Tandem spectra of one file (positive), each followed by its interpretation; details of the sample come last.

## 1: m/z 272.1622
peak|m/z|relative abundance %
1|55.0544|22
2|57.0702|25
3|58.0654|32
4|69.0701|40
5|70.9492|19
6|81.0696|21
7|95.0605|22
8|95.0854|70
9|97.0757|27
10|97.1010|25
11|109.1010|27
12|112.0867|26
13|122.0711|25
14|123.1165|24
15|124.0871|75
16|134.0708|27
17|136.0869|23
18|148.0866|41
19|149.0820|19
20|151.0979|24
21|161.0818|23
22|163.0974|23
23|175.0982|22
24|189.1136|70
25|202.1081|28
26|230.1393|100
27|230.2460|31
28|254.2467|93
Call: By mass alone: 124.0871 C6H10N3+, 97.0757 C5H9N2+, 95.0854 C7H11+, 69.0701 C5H9+, 58.0654 C3H8N+. It comes off at 10.8 min.

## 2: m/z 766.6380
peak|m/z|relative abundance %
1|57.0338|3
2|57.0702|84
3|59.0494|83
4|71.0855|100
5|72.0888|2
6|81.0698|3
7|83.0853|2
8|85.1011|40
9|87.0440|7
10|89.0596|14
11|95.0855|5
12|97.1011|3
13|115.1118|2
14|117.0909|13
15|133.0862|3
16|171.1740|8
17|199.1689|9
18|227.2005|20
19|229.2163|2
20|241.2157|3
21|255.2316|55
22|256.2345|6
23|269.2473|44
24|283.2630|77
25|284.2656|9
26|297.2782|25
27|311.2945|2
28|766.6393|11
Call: By mass alone: 89.0596 C4H9O2+, 85.1011 C6H13+, 71.0855 C5H11+, 59.0494 C3H7O+, 57.0702 C4H9+. It comes off at 10.9 min.

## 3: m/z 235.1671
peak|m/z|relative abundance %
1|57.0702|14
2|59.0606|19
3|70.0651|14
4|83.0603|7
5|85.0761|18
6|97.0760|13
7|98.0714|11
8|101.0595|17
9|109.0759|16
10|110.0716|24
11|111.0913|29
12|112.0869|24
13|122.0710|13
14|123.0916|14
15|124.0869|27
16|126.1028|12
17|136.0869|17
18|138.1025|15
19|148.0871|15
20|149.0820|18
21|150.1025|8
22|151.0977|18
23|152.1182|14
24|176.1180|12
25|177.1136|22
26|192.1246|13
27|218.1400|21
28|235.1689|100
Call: Mass differences fit NH3 to 218.1400. By mass alone: 151.0977 C7H11N4+, 124.0869 C6H10N3+, 112.0869 C5H10N3+, 110.0716 C5H8N3+, 59.0606 C2H7N2+. It comes off at 10.9 min.

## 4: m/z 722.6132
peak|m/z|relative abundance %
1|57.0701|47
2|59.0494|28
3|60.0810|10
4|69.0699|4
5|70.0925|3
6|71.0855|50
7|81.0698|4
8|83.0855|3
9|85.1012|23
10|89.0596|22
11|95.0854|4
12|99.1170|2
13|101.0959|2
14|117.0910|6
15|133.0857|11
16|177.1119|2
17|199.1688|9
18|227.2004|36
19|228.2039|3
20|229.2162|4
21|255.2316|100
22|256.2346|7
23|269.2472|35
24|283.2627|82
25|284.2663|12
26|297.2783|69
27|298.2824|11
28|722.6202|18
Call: Candidate ion formulas, none certain: C40H84NO9+, score 0.53. Under C40H84NO9+: assigned ions: 297.2783 C19H37O2+, 283.2627 C18H35O2+, 255.2316 C16H31O2+. It comes off at 10.9 min.

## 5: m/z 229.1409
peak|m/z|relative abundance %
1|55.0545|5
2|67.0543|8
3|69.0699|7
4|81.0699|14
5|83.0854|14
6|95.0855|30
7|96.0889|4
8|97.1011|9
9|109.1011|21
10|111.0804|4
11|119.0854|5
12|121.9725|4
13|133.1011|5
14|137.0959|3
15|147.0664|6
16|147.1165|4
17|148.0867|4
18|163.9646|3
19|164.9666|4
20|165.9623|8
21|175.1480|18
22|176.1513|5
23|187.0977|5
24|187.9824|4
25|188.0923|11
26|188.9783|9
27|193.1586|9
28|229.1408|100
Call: By mass alone: 148.0867 C8H10N3+. It comes off at 10.9 min.

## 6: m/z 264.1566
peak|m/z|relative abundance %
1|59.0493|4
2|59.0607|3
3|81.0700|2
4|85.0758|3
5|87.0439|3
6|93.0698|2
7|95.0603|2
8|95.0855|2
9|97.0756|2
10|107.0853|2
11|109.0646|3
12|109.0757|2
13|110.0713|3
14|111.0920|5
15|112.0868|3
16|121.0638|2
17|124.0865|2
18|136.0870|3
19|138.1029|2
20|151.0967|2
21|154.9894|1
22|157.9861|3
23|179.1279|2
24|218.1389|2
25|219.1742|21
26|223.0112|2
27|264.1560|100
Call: By mass alone: 111.0920 C6H11N2+, 109.0646 C7H9O+, 87.0439 C4H7O2+, 85.0758 C4H9N2+, 59.0493 C3H7O+. It comes off at 10.9 min.

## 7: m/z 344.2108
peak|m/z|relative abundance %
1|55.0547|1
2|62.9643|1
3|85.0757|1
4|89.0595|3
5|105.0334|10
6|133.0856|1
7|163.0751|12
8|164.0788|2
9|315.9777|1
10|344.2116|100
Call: By mass alone: 133.0856 C6H13O3+, 89.0595 C4H9O2+, 85.0757 C4H9N2+. It comes off at 10.9 min.

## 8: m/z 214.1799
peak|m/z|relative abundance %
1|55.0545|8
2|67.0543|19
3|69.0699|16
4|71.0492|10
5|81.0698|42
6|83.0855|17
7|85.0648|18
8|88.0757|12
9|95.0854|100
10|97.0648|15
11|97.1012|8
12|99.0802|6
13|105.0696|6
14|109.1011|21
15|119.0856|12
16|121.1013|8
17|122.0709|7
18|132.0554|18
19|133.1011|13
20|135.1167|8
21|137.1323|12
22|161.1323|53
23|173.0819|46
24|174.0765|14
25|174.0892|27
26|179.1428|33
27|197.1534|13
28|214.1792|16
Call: Mass differences fit NH3 to 197.1534, H2O + NH3 to 179.1428. Main product ions: 161.1323 C12H17+, 95.0854 C7H11+, 81.0698 C6H9+. C12H24NO2+; most likely C12H20O2 as [M+NH4]+. No structure assigned. It comes off at 11.0 min.

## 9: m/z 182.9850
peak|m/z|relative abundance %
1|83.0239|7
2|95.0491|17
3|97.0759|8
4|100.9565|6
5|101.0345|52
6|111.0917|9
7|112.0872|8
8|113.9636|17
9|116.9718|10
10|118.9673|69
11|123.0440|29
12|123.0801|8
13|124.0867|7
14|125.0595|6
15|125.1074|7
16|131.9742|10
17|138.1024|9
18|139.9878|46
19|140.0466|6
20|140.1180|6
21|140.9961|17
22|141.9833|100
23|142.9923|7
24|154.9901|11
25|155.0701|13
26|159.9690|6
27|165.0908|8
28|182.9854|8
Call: Mass differences fit CO to 154.9901. It comes off at 11.0 min.

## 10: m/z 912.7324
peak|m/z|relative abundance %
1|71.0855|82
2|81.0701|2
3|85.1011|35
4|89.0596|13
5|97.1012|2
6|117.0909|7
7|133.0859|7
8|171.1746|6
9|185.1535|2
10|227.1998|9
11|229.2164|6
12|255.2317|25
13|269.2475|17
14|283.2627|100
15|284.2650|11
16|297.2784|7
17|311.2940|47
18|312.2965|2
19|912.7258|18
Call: By mass alone: 133.0859 C6H13O3+, 117.0909 C6H13O2+, 89.0596 C4H9O2+, 85.1011 C6H13+, 71.0855 C5H11+. It comes off at 11.0 min.

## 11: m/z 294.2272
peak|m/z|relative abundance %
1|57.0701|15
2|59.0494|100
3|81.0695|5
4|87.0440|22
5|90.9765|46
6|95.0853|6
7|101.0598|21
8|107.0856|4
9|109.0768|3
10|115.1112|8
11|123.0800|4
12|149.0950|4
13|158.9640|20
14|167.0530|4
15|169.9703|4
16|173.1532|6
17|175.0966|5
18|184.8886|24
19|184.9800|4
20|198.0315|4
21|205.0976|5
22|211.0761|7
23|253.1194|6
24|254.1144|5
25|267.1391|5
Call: Main product ions: 87.0440 C4H7O2+, 59.0494 C3H7O+. Best ion formula, uncertain: C14H32NO5+. It comes off at 11.0 min.

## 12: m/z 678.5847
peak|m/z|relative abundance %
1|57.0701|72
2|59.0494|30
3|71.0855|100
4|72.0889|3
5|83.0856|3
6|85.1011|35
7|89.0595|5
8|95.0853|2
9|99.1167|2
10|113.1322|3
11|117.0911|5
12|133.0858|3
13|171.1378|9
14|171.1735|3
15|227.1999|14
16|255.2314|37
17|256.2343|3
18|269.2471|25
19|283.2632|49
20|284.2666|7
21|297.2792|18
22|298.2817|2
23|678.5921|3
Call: By mass alone: 171.1378 C10H19O2+, 85.1011 C6H13+, 71.0855 C5H11+, 59.0494 C3H7O+, 57.0701 C4H9+. Candidate ion formulas, none certain: C42H80NO3S+, score 0.10. It comes off at 11.0 min.

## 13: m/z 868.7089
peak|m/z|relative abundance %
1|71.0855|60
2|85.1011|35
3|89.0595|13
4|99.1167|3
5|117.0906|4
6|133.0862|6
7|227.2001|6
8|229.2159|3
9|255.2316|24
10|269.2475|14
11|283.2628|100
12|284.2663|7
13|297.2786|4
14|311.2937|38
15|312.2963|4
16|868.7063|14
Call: By mass alone: 133.0862 C6H13O3+, 89.0595 C4H9O2+, 85.1011 C6H13+, 71.0855 C5H11+. It comes off at 11.0 min.

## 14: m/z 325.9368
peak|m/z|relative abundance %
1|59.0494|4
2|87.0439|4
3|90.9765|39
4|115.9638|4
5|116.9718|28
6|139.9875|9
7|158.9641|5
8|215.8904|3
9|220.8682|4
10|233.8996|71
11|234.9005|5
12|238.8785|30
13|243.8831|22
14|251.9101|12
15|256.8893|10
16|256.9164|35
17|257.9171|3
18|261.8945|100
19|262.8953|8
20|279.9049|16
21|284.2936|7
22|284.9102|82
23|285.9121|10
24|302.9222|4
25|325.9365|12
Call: Likely inorganic or metal-containing ion. It comes off at 11.0 min.

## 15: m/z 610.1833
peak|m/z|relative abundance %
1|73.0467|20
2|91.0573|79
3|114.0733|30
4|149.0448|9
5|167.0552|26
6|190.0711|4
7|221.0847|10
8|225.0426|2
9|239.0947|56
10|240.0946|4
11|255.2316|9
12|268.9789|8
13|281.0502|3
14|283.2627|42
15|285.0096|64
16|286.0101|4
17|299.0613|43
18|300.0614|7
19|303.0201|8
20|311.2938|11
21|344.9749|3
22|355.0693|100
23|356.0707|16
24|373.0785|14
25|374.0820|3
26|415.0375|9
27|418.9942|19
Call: Likely siloxane background ion. It comes off at 11.1 min.

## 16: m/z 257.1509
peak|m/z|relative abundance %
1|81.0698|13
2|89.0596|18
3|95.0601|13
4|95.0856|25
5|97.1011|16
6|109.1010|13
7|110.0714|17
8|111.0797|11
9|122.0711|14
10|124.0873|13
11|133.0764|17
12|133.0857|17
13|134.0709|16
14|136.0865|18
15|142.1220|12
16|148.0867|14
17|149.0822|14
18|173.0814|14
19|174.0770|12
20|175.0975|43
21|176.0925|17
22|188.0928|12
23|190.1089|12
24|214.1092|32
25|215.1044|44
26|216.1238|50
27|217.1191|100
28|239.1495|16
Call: Mass differences fit C3H6 to 215.1044. Best ion formula, uncertain: C13H17N6+. This ion alone may not settle the call. It comes off at 11.1 min.

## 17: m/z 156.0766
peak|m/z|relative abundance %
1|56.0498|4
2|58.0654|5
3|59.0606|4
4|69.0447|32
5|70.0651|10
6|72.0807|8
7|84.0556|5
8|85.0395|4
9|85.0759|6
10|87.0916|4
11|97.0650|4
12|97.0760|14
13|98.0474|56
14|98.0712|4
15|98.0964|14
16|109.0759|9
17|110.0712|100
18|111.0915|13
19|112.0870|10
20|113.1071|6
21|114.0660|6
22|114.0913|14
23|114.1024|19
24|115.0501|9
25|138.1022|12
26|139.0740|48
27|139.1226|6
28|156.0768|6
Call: Mass differences fit CO2 to 112.0870, CH2O2 to 110.0712. Assigned ions: 112.0870 C5H10N3+, 110.0712 C5H8N3+, 97.0760 C5H9N2+, 69.0447 C3H5N2+. Likely histidine, NC(Cc1c[nH]cn1)C(=O)O (C6H9N3O2, [M+H]+). It comes off at 11.1 min.
Possible structures for C6H9N3O2 [M+H]+ (probability): histidine, NC(Cc1c[nH]cn1)C(=O)O: 76%; not listed: 24%

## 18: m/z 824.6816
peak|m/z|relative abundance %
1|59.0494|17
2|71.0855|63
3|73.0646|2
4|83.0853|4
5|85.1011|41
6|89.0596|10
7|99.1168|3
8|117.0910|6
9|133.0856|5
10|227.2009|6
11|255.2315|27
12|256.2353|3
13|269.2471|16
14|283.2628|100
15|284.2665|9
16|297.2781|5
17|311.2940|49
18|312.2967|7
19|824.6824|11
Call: By mass alone: 117.0910 C6H13O2+, 89.0596 C4H9O2+, 85.1011 C6H13+, 71.0855 C5H11+, 59.0494 C3H7O+. It comes off at 11.1 min.

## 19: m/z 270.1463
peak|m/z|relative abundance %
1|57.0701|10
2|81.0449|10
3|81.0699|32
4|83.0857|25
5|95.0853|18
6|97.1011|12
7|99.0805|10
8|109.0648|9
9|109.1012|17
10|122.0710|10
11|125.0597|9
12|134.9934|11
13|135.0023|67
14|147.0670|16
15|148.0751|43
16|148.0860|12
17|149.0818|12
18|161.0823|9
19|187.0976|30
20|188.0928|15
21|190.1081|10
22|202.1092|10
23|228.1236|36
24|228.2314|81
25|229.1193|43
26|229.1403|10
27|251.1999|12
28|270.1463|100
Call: By mass alone: 148.0751 C9H10NO+, 109.1012 C8H13+, 95.0853 C7H11+, 83.0857 C6H11+, 81.0699 C6H9+. It comes off at 11.1 min.

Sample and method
Source given for the study: built environment
Mass spectrometer: Q Exactive
Study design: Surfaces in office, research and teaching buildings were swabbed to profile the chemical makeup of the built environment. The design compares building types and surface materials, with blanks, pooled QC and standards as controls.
Sample metadata: material: metal surface swab; extract: 50% ethanol; surface location: keypad; method: C18 positive ESI Q Exactive Plus; setting: office building
Project: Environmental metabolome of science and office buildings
